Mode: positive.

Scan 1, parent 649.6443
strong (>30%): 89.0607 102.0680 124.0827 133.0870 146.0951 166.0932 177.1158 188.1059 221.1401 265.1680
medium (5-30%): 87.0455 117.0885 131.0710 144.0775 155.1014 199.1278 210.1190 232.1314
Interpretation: Small ions: 131.0710 C6H11O3+, 89.0607 C4H9O2+. Commonly read as 89.0607 (polyethylene glycol unit), though other structures fit. RT = 247 s

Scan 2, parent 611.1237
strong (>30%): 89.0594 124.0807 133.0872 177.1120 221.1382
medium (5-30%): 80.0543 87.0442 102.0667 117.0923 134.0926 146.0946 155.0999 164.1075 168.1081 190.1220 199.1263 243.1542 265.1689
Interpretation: Small ions: 164.1075 C10H14NO+, 89.0594 C4H9O2+, 87.0442 C4H7O2+. Commonly read as 89.0594 (polyethylene glycol unit), though other structures fit. RT = 245 s

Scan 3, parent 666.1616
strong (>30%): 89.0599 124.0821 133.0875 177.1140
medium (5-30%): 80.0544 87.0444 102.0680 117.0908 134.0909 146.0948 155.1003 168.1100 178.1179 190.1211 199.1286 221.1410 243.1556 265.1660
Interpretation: Small ions: 89.0599 C4H9O2+, 87.0444 C4H7O2+. Commonly read as 89.0599 (polyethylene glycol unit), though other structures fit. RT = 248 s

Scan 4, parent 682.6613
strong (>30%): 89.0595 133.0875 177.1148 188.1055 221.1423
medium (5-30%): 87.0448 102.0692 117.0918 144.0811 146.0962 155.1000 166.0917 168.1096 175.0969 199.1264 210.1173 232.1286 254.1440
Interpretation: Small ions: 146.0962 C10H12N+, 144.0811 C10H10N+, 117.0918 C6H13O2+, 89.0595 C4H9O2+, 87.0448 C4H7O2+. Commonly read as 89.0595 (polyethylene glycol unit), though other structures fit. RT = 248 s

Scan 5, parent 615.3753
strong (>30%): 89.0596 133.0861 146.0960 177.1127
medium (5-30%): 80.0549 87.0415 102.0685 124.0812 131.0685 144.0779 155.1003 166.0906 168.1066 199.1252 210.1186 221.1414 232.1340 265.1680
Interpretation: Likely formula C32H54O11 ([M+H]+, ion C32H55O11+). Class: Steroids and steroid derivatives. A better scan would help confirm this. Estimated probability 0.91. RT = 245 s.
Assigned peaks: 177.1127: C8H17O4+ | 133.0861: C6H13O3+ | 89.0596: C4H9O2+

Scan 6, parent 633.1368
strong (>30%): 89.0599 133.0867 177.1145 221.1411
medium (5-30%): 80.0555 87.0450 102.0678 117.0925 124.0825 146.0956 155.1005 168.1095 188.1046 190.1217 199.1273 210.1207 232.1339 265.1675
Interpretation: Small ions: 146.0956 C10H12N+, 133.0867 C6H13O3+, 89.0599 C4H9O2+, 87.0450 C4H7O2+. Commonly read as 133.0867 (polyethylene glycol unit), 89.0599 (polyethylene glycol unit), though other structures fit. RT = 245 s

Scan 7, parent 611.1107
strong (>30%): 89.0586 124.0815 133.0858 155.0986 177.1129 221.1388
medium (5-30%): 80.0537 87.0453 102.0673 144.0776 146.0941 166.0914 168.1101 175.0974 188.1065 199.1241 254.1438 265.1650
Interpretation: Small ions: 89.0586 C4H9O2+. Commonly read as 89.0586 (polyethylene glycol unit), though other structures fit. RT = 244 s

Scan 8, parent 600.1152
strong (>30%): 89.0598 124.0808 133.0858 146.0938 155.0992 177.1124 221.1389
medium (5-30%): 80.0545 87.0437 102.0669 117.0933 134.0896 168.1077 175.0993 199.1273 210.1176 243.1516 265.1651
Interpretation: Small ions: 89.0598 C4H9O2+, 87.0437 C4H7O2+. Commonly read as 89.0598 (polyethylene glycol unit), though other structures fit. RT = 244 s

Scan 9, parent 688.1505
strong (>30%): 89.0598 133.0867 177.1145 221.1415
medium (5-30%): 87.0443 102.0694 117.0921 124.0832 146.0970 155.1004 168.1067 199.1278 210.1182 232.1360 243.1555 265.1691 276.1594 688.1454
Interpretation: Small ions: 146.0970 C10H12N+, 133.0867 C6H13O3+, 89.0598 C4H9O2+, 87.0443 C4H7O2+. Commonly read as 133.0867 (polyethylene glycol unit), 89.0598 (polyethylene glycol unit), though other structures fit. RT = 248 s

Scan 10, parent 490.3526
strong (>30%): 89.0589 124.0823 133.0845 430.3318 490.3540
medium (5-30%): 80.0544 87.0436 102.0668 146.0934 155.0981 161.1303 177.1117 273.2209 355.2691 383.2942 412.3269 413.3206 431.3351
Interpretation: Best ion formula, uncertain: C29H48NO5+. A better scan would help confirm this. Estimated probability 0.84. RT = 244 s.
Assigned peaks: 490.3540: C29H48NO5+ (precursor) | 430.3318: C27H44NO3+ loss of C2H4O2 | 383.2942: C26H39O2+ loss of C3H9NO3 | 273.2209: C19H29O+ | 87.0436: C4H7O2+

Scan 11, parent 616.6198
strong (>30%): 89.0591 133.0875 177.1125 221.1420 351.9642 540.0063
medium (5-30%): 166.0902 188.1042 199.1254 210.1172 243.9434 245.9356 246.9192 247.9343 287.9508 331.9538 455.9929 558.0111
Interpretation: Small ions: 89.0591 C4H9O2+. Commonly read as 89.0591 (polyethylene glycol unit), though other structures fit. RT = 245 s

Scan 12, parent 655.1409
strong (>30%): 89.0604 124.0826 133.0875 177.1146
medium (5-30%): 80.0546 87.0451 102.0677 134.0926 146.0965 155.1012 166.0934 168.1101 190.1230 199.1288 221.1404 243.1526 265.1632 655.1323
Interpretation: Small ions: 146.0965 C10H12N+, 89.0604 C4H9O2+. Commonly read as 89.0604 (polyethylene glycol unit), though other structures fit. RT = 247 s

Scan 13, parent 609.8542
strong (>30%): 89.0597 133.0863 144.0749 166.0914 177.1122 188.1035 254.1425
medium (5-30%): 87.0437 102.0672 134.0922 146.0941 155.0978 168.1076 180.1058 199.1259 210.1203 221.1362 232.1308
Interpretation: Small ions: 133.0863 C6H13O3+, 89.0597 C4H9O2+, 87.0437 C4H7O2+. Commonly read as 133.0863 (polyethylene glycol unit), 89.0597 (polyethylene glycol unit), though other structures fit. RT = 243 s

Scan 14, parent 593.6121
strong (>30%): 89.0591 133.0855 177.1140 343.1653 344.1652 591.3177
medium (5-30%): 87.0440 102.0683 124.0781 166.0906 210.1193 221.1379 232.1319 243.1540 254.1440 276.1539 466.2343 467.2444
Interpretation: Small ions: 89.0591 C4H9O2+, 87.0440 C4H7O2+. Commonly read as 89.0591 (polyethylene glycol unit), though other structures fit. RT = 243 s

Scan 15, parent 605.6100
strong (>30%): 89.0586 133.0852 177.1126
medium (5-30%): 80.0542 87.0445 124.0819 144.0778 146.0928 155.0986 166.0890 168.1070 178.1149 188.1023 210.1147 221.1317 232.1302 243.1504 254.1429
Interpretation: Small ions: 89.0586 C4H9O2+, 87.0445 C4H7O2+. Commonly read as 89.0586 (polyethylene glycol unit), though other structures fit. RT = 244 s

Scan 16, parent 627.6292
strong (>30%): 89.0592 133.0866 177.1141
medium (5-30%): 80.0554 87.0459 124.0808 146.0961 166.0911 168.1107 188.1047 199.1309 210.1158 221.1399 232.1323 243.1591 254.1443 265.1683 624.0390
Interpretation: Small ions: 146.0961 C10H12N+, 133.0866 C6H13O3+, 89.0592 C4H9O2+. Commonly read as 133.0866 (polyethylene glycol unit), 89.0592 (polyethylene glycol unit), though other structures fit. RT = 246 s

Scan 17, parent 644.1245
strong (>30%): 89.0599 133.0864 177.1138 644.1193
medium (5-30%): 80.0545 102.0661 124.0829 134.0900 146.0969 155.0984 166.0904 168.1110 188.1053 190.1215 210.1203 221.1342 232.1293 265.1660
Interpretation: Small ions: 146.0969 C10H12N+, 133.0864 C6H13O3+, 89.0599 C4H9O2+. Commonly read as 133.0864 (polyethylene glycol unit), 89.0599 (polyethylene glycol unit), though other structures fit. RT = 246 s

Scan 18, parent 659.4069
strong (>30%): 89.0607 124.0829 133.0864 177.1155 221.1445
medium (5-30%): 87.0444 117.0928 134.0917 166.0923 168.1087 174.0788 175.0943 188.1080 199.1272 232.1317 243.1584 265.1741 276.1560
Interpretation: Small ions: 133.0864 C6H13O3+, 89.0607 C4H9O2+, 87.0444 C4H7O2+. Commonly read as 133.0864 (polyethylene glycol unit), 89.0607 (polyethylene glycol unit), though other structures fit. RT = 248 s

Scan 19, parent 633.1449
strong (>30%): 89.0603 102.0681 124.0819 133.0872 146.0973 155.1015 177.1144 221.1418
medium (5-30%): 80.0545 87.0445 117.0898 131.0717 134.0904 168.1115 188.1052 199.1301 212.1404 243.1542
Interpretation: Small ions: 146.0973 C10H12N+, 89.0603 C4H9O2+, 87.0445 C4H7O2+. Commonly read as 89.0603 (polyethylene glycol unit), though other structures fit. RT = 246 s

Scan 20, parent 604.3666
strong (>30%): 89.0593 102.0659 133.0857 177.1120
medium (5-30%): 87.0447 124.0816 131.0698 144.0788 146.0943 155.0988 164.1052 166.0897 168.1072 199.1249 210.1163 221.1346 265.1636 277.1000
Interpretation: Best ion formula, uncertain: C30H54NO11+. A better scan would help confirm this. Estimated probability 0.76. RT = 244 s.
Assigned peaks: 277.1000: C22H13+ | 265.1636: C12H25O6+ | 177.1120: C8H17O4+ | 133.0857: C6H13O3+ | 131.0698: C6H11O3+ | 89.0593: C4H9O2+ | 87.0447: C4H7O2+

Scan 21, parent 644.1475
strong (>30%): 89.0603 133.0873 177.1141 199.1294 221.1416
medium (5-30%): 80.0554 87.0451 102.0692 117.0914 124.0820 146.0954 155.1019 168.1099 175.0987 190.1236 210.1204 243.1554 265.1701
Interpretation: Small ions: 117.0914 C6H13O2+, 89.0603 C4H9O2+. Commonly read as 89.0603 (polyethylene glycol unit), though other structures fit. RT = 246 s

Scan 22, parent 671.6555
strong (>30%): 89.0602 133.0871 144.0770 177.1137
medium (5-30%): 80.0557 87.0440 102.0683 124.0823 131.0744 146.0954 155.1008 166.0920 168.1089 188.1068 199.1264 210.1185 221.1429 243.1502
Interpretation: Small ions: 89.0602 C4H9O2+, 87.0440 C4H7O2+. Commonly read as 89.0602 (polyethylene glycol unit), though other structures fit. RT = 248 s

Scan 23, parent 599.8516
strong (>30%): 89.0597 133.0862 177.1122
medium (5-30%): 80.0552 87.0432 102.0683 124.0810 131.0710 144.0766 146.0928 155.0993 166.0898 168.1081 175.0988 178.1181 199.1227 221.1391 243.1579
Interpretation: Small ions: 133.0862 C6H13O3+, 131.0710 C6H11O3+, 89.0597 C4H9O2+, 87.0432 C4H7O2+. Commonly read as 133.0862 (polyethylene glycol unit), 89.0597 (polyethylene glycol unit), though other structures fit. RT = 243 s

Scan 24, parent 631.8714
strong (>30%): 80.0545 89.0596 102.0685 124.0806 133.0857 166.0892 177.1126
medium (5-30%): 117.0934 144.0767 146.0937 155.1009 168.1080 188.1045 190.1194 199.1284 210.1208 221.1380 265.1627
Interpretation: Small ions: 89.0596 C4H9O2+. Commonly read as 89.0596 (polyethylene glycol unit), though other structures fit. RT = 245 s

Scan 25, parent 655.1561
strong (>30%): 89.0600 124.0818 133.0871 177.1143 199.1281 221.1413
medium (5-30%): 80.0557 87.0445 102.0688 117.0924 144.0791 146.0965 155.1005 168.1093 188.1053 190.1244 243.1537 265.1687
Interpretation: Small ions: 146.0965 C10H12N+, 89.0600 C4H9O2+, 87.0445 C4H7O2+. Commonly read as 89.0600 (polyethylene glycol unit), though other structures fit. RT = 247 s

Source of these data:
Sample origin: Homo sapiens
Mass spectrometer: impact
Study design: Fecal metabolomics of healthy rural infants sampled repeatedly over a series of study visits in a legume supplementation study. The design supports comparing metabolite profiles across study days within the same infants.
Time: day 18
Clinical group: healthy
Extract: ethanol-water (9:1)
Method: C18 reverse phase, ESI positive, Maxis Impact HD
Material: feces
Dataset: Malawi Legume Study
Repository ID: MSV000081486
